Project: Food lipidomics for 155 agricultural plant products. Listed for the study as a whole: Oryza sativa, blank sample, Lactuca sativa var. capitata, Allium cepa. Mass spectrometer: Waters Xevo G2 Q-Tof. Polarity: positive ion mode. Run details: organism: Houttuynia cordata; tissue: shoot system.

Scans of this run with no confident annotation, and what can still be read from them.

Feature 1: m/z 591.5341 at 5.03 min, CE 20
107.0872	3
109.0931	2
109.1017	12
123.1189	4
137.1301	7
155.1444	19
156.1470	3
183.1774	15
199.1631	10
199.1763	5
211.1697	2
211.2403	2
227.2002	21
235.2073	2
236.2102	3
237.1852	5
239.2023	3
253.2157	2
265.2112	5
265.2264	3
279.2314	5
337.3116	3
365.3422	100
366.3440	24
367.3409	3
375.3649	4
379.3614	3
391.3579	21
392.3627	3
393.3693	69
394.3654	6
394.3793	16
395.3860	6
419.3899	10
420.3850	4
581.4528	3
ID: Candidate ion formulas, none certain: C38H71O4+, score 0.72. Assuming C38H71O4+: assigned ions: 419.3899 C28H51O2+, 395.3860 C26H51O2+, 393.3693 C26H49O2+, 391.3579 C26H47O2+, 365.3422 C24H45O2+, 279.2314 C18H31O2+, 237.1852 C15H25O2+, 227.2002 C14H27O2+, 155.1444 C10H19O+, 109.1017 C8H13+.

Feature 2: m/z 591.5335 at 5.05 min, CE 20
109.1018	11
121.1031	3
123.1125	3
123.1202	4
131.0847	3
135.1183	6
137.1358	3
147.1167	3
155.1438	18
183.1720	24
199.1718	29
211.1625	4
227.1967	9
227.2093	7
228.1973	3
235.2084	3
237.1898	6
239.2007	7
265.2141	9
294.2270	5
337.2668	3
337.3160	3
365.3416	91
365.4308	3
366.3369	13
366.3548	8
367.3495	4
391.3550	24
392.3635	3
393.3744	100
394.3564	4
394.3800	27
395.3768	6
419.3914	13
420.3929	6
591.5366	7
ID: Fragments with one fitting formula: 135.1183 C10H15+, 109.1018 C8H13+.

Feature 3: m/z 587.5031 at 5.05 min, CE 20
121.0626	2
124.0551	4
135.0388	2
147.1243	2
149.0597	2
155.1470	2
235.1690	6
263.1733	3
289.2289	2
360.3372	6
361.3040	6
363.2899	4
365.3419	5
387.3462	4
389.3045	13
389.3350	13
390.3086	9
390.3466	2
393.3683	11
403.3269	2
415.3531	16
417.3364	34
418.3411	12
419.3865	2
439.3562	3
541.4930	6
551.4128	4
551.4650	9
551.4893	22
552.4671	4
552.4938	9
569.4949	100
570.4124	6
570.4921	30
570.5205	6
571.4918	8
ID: Precursor loses H2O to 569.4949. Candidate ion formulas, none certain: C33H67N2O6+, score 0.27.

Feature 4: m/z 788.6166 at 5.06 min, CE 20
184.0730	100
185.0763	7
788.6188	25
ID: C44H87NO8P+; most likely C44H86NO8P as [M+H]+. No structure assigned. Class: Glycerophospholipids.
Annotated peaks: m/z 184.0730 C5H15NO4P+; m/z 788.6188 C44H87NO8P+ (precursor)

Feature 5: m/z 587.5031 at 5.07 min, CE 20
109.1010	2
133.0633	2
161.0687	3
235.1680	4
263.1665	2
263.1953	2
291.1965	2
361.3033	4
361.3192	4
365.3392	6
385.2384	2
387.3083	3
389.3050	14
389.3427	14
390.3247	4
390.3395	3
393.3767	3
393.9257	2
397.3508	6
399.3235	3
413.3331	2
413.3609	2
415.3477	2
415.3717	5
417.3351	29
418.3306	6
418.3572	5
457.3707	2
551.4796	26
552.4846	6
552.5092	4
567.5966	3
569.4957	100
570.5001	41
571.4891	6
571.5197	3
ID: Precursor loses H2O to 569.4957, 2 H2O to 551.4796.

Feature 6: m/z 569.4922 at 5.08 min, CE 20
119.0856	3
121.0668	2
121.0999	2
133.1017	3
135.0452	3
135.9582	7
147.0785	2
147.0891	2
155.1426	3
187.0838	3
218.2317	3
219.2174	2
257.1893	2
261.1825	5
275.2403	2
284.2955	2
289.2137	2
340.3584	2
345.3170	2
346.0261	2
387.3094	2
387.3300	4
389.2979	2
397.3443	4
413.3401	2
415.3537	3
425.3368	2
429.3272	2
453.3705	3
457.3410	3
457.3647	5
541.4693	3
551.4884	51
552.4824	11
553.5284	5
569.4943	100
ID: Candidate ion formulas, none certain: C38H65O3+, score 0.59. The first would be C38H64O3 as [M+H]+. Assuming C38H65O3+: peaks explained: 551.4884 C38H63O2+, 457.3647 C30H49O3+, 453.3705 C31H49O2+, 415.3537 C28H47O2+, 413.3401 C28H45O2+, 397.3443 C28H45O+, 387.3300 C26H43O2+, 289.2137 C19H29O2+, 261.1825 C17H25O2+, 257.1893 C18H25O+, 155.1426 C10H19O+, 135.0452 C8H7O2+, 133.1017 C10H13+, 121.0999 C9H13+, 119.0856 C9H11+.

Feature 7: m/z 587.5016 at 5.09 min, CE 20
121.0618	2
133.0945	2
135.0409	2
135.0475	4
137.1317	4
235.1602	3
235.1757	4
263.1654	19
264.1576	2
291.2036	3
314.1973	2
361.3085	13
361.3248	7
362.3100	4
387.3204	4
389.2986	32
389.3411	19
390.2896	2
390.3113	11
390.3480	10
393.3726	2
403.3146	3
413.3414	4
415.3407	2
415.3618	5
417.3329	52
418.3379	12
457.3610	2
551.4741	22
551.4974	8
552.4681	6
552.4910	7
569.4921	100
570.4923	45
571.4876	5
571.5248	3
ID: Precursor loses H2O to 569.4921. Candidate ion formulas, none certain: C33H67N2O6+, score 0.42.

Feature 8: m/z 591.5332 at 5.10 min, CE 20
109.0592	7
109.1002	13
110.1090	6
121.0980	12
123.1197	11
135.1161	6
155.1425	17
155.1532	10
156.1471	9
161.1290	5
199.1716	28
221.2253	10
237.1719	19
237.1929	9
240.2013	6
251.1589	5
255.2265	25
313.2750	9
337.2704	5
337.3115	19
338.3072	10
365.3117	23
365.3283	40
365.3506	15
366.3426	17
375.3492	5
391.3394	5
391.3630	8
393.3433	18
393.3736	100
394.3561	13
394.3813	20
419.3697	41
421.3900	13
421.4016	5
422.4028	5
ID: Ion formula probably C38H71O4+.

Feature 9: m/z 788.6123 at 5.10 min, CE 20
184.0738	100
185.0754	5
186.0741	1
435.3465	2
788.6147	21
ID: C44H87NO8P+; most likely C44H86NO8P as [M+H]+. No structure assigned. Class: Glycerophospholipids. This scan alone may not settle the call.

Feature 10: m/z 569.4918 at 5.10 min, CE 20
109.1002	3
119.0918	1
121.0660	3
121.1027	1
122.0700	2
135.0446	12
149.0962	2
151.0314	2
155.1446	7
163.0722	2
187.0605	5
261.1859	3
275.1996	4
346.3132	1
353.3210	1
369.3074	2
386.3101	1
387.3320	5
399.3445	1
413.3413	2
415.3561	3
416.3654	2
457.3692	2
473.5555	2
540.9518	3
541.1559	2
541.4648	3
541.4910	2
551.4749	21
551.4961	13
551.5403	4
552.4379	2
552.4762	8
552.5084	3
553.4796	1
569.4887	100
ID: Precursor loses C2H4 to 541.4648. Fragments with one fitting formula: 155.1446 C10H19O+, 121.1027 C9H13+.

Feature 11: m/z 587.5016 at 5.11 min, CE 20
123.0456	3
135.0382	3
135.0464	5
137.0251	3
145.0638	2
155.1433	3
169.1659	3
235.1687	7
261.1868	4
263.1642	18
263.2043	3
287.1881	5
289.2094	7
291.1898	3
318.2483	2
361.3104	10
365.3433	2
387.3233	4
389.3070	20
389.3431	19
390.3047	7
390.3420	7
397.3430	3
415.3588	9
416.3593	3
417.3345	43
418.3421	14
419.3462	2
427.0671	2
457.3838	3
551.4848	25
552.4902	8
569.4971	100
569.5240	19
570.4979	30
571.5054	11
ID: Precursor loses H2O to 569.4971, 2 H2O to 551.4848. Candidate ion formulas, none certain: C38H67O4+, score 0.60. The first would be C38H66O4 as [M+H]+. Assuming C38H67O4+: peaks explained: 569.4971 C38H65O3+, 551.4848 C38H63O2+, 417.3345 C27H45O3+, 415.3588 C28H47O2+, 389.3431 C26H45O2+, 389.3070 C25H41O3+, 387.3233 C26H43O2+, 361.3104 C24H41O2+, 263.1642 C16H23O3+, 261.1868 C17H25O2+, 235.1687 C15H23O2+.

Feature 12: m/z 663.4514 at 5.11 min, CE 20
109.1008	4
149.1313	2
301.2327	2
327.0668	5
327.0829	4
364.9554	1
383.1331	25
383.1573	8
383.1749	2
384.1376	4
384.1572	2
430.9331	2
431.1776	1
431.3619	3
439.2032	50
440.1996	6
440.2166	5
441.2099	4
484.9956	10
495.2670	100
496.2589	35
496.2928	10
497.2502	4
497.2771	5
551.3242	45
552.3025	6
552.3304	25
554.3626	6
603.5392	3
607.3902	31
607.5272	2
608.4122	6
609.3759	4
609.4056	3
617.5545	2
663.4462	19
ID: [M+H]+ of C42H63O4P, probably Tris(2,4-di-tert-butylphenyl)phosphate, CC(C)(C)c1ccc(OP(=O)(Oc2ccc(C(C)(C)C)cc2C(C)(C)C)Oc2ccc(C(C)(C)C)cc2C(C)(C)C)c(C(C)(C)C)c1. Class: Organic phosphoric acids and derivatives.
Candidates for C42H63O4P [M+H]+, with the chance of each: Tris(2,4-di-tert-butylphenyl)phosphate, CC(C)(C)c1ccc(OP(=O)(Oc2ccc(C(C)(C)C)cc2C(C)(C)C)Oc2ccc(C(C)(C)C)cc2C(C)(C)C)c(C(C)(C)C)c1: 81%; not listed: 19%
Annotated peaks: m/z 439.2032 C26H32O4P+; m/z 495.2670 C30H40O4P+; m/z 497.2771 C30H42O4P+; m/z 551.3242 C34H48O4P+; m/z 607.3902 C38H56O4P+; m/z 663.4462 C42H64O4P+ (precursor)

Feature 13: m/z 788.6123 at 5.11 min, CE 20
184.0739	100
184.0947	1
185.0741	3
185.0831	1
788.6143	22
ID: C44H87NO8P+; most likely C44H86NO8P as [M+H]+. No structure assigned. Class: Glycerophospholipids.

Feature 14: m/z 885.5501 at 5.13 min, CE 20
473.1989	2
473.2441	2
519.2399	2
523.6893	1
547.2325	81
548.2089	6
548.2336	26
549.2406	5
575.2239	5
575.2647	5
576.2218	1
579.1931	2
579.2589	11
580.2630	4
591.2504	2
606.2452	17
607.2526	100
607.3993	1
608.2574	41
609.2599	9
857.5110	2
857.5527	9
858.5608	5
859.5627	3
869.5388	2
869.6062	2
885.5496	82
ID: C55H73N4O6+; most likely C55H72N4O6 as [M+H]+. No structure assigned. Class: Tetrapyrroles and derivatives.
Candidates for C55H72N4O6 [M+H]+, with the chance of each: C=CC1=C(C)C2=NC1=CC1=NC(=C(CC)C1=CO)C=c1[nH]c3c(c1C)C(=O)C(C(=O)OC)C=3C1=NC(=C2)C(C)C1CCC(=O)OCC=C(C)CCCC(C)CCCC(C)CCCC(C)C: 30%; C=CC1=C(C)C2=NC1=CC1=NC(=CC3=NC4=C(C5=NC(=C2)C(C)C5CCC(=O)OCC=C(C)CCCC(C)CCCC(C)CCCC(C)C)C(O)(C(=O)OC)C(=O)C4=C3C)C(CC)=C1C: 7%; C=CC1=C2C=C3N=C(C=c4[nH]c5c(c4C)C(=O)C(C(=O)OC)C=5C4=NC(=CC(=N2)C1=CO)C(C)C4CCC(=O)OCC=C(C)CCCC(C)CCCC(C)CCCC(C)C)C(CC)=C3C: 4%; not listed: 59%
Annotated peaks: m/z 547.2325 C33H31N4O4+; m/z 548.2089 C34H30NO6+; m/z 549.2406 C34H33N2O5+; m/z 575.2647 C35H35N4O4+; m/z 579.2589 C34H35N4O5+; m/z 607.2526 C35H35N4O6+; m/z 857.5527 C54H73N4O5+; m/z 885.5496 C55H73N4O6+ (precursor)

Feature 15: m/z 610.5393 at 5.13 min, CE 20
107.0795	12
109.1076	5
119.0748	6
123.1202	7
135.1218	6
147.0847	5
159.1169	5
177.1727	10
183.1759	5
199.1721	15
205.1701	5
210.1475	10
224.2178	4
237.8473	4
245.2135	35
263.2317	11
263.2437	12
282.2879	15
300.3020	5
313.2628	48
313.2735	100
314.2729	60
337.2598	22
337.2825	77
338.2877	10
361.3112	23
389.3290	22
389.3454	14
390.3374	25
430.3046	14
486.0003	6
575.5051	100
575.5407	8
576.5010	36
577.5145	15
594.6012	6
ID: Ion formula probably C37H72NO5+. Class: Glycerolipids.
Annotated peaks: m/z 159.1169 C12H15+; m/z 183.1759 C12H23O+; m/z 210.1475 C12H20NO2+; m/z 313.2735 C19H37O3+; m/z 389.3290 C22H45O5+; m/z 575.5051 C37H67O4+; m/z 576.5010 C36H66NO4+
